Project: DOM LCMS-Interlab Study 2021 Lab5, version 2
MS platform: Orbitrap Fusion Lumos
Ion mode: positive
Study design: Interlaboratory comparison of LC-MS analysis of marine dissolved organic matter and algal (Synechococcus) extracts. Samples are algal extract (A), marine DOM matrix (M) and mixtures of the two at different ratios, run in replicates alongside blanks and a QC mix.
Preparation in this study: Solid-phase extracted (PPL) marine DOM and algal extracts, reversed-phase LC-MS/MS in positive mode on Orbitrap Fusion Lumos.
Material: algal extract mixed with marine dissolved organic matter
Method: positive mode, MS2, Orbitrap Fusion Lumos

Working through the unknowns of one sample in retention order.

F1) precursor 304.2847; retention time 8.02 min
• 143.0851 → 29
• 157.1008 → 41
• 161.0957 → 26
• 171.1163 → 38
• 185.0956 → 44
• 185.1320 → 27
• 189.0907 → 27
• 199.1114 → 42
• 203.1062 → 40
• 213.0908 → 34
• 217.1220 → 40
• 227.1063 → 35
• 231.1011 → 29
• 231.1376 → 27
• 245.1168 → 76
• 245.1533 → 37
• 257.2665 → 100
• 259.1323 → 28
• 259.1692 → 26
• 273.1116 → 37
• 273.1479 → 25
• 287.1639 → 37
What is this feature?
The ion is C17H38NO3+. A better scan would help confirm this. Much of the strong signal is not assigned to this ion.

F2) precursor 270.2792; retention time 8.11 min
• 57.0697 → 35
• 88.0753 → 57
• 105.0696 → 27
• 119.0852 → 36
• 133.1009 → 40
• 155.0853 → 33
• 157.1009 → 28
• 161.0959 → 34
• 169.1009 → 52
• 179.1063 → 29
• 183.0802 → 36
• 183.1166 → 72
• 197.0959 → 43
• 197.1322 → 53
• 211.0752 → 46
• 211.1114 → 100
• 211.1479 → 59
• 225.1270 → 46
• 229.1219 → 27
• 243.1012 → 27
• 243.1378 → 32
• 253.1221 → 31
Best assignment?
The ion is C17H36NO+. A better scan would help confirm this. Much of the strong signal is not assigned to this ion.

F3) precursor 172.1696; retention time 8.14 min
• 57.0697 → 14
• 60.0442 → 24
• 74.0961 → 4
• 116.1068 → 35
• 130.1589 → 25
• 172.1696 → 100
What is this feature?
Losses from the precursor: C2H2O to 130.1589, C4H8 to 116.1068. Fragment formulas: 130.1589 C8H20N+, 116.1068 C6H14NO+, 60.0442 C2H6NO+, 57.0697 C4H9+. Likely N,N-Dibutylacetamide, CCCCN(CCCC)C(C)=O (C10H21NO, [M+H]+). Confidence 0.71.
Possible structures for C10H21NO [M+H]+ (probability): 71% N,N-Dibutylacetamide, CCCCN(CCCC)C(C)=O | 29% none of these
